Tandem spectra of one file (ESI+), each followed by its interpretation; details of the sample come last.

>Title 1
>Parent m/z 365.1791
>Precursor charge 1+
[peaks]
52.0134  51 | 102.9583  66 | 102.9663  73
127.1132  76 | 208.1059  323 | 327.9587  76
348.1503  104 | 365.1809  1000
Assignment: Best ion formula, uncertain: C15H26N4NaO5+. This scan alone may not settle the call. Elutes at 2.0 min.

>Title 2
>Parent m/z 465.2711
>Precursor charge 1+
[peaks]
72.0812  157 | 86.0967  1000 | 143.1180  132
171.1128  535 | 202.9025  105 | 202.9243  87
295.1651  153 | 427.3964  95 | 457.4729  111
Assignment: Likely formula C23H36N4O6 ([M+H]+, ion C23H37N4O6+). Likely class: Polypeptides. This scan alone may not settle the call. Estimated probability 0.89. Elutes at 2.8 min.
Fragment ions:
- 295.1651 = C15H23N2O4+
- 171.1128 = C8H15N2O2+
- 143.1180 = C7H15N2O+
- 86.0967 = C5H12N+
- 72.0812 = C4H10N+

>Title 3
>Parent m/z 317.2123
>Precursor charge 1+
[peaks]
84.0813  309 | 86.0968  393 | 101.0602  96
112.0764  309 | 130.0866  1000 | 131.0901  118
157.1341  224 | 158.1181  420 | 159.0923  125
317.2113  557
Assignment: Fragments with one fitting formula: 157.1341 C8H17N2O+, 112.0764 C6H10NO+, 101.0602 C5H9O2+, 86.0968 C5H12N+, 84.0813 C5H10N+. Elutes at 2.8 min.

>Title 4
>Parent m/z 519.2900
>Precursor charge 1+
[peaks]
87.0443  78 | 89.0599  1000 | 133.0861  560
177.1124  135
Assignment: Tentative formulas, best first: C24H43N2O10+ (score 0.29, explains 94%); C26H48O6PS+ (score 0.11, explains 94%). Fragments with one fitting formula: 133.0861 C6H13O3+, 89.0599 C4H9O2+, 87.0443 C4H7O2+. Elutes at 2.8 min.

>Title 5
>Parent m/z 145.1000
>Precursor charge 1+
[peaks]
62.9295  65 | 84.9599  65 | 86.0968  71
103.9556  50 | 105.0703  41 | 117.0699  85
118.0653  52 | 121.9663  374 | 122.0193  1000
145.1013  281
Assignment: Fragments with one fitting formula: 117.0699 C9H9+. Elutes at 3.0 min.

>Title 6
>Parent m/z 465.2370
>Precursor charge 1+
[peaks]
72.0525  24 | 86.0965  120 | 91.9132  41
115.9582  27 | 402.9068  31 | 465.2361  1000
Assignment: Best ion formula, uncertain: C25H34N2NaO5+. This ion alone may not settle the call. Elutes at 3.3 min.

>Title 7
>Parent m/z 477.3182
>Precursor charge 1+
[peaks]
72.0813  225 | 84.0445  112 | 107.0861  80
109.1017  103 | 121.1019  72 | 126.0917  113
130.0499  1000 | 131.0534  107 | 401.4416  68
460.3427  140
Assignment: Fragments with one fitting formula: 130.0499 C5H8NO3+, 126.0917 C7H12NO+, 121.1019 C9H13+, 109.1017 C8H13+, 107.0861 C8H11+, 84.0445 C4H6NO+, 72.0813 C4H10N+. Elutes at 3.7 min.

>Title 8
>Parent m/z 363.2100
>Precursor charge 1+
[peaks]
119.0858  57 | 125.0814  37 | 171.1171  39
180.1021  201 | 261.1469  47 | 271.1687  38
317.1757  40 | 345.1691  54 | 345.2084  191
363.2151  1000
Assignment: Fragments with one fitting formula: 171.1171 C13H15+, 119.0858 C9H11+. Elutes at 4.0 min.

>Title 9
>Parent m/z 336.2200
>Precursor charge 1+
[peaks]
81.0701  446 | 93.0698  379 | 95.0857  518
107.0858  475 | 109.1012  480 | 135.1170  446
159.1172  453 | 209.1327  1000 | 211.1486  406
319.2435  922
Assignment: Probably not a sample metabolite as such: calcium adduct ion, CaC18H34NO2+. Estimated probability 0.53. Elutes at 4.4 min.

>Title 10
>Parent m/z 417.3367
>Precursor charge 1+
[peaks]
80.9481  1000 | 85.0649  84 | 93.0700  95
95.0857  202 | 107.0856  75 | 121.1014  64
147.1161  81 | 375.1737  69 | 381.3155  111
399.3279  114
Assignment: Likely formula C27H44O3 ([M+H]+, ion C27H45O3+). Some main peaks are unassigned, so the spectrum may be mixed. Elutes at 4.9 min.

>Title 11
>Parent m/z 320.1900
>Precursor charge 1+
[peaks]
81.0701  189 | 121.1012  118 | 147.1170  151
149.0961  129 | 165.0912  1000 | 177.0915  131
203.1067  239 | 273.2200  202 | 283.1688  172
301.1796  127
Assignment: Fragments with one fitting formula: 147.1170 C11H15+, 121.1012 C9H13+, 81.0701 C6H9+. Elutes at 5.0 min.

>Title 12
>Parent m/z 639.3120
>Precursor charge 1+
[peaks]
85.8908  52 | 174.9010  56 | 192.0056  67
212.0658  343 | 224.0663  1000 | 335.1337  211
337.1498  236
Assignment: Tentative formulas, best first: C34H48NaO10+ (score 0.29, explains 86%). Elutes at 5.0 min.

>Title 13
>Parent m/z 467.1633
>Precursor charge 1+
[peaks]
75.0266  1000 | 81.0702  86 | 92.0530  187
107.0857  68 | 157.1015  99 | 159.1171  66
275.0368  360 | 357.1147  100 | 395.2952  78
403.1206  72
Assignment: Fragments with one fitting formula: 159.1171 C12H15+, 157.1015 C12H13+, 107.0857 C8H11+, 81.0702 C6H9+. Elutes at 5.2 min.

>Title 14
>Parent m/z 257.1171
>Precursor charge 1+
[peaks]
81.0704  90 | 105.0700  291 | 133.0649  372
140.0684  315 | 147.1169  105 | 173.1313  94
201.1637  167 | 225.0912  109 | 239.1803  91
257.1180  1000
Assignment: Best ion formula, uncertain: C16H17O3+. Estimated probability 0.90. Elutes at 5.5 min.
Fragment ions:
- 257.1180 = precursor
- 225.0912 = C15H13O2+
- 133.0649 = C9H9O+
- 105.0700 = C8H9+
- 81.0704 = C6H9+

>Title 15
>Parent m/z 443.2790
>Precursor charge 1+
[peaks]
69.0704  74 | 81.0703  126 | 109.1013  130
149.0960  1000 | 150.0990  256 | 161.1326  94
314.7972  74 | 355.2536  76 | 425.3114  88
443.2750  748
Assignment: Fragments with one fitting formula: 161.1326 C12H17+, 149.0960 C10H13O+, 109.1013 C8H13+, 81.0703 C6H9+, 69.0704 C5H9+. Elutes at 5.5 min.

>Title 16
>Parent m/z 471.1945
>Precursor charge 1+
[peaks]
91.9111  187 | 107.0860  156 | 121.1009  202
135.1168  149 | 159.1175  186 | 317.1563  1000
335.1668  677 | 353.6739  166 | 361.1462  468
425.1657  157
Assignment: Tentative formulas, best first: C25H31N2O5S+ (score 0.65, explains 71%). If right, neutral C25H30N2O5S, [M+H]+. Under C25H31N2O5S+: fragment formulas: 361.1462 C20H25O4S+, 335.1668 C19H27O3S+, 317.1563 C19H25O2S+, 159.1175 C12H15+, 135.1168 C10H15+, 121.1009 C9H13+, 107.0860 C8H11+. Elutes at 5.6 min.

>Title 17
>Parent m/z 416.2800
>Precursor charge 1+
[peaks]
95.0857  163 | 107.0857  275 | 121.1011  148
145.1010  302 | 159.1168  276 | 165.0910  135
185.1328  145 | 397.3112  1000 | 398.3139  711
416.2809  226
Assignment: Fragments with one fitting formula: 159.1168 C12H15+, 145.1010 C11H13+, 121.1011 C9H13+, 107.0857 C8H11+, 95.0857 C7H11+. Elutes at 5.8 min.

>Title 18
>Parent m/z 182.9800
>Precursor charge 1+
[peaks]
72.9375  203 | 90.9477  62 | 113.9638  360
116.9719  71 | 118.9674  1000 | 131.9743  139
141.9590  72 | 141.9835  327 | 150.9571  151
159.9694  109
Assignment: Likely inorganic or metal-containing ion. Estimated probability 0.80. Elutes at 7.4 min.

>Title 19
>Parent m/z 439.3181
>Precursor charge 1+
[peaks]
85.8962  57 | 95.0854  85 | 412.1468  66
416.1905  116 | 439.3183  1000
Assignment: Best ion formula, uncertain: C27H44NaO3+. This scan alone may not settle the call. Elutes at 7.4 min.

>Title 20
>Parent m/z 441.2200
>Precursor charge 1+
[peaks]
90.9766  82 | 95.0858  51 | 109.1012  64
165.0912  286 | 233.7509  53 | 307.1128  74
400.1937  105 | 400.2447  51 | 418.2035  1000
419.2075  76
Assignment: Fragments with one fitting formula: 109.1012 C8H13+, 95.0858 C7H11+. Elutes at 7.9 min.

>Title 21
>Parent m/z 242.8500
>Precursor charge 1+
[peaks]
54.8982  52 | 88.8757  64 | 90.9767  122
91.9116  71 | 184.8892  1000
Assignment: Likely inorganic or metal-containing ion. Estimated probability 0.65. Elutes at 9.1 min.

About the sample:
Organism: Rattus norvegicus
MS platform: Q Exactive
Preparation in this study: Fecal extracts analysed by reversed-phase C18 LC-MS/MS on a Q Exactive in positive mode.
This injection: treatment: prebiotic diet; setting: normal light-dark cycle; material: feces
Dataset: ONR Primary - Rat - fecal
Repository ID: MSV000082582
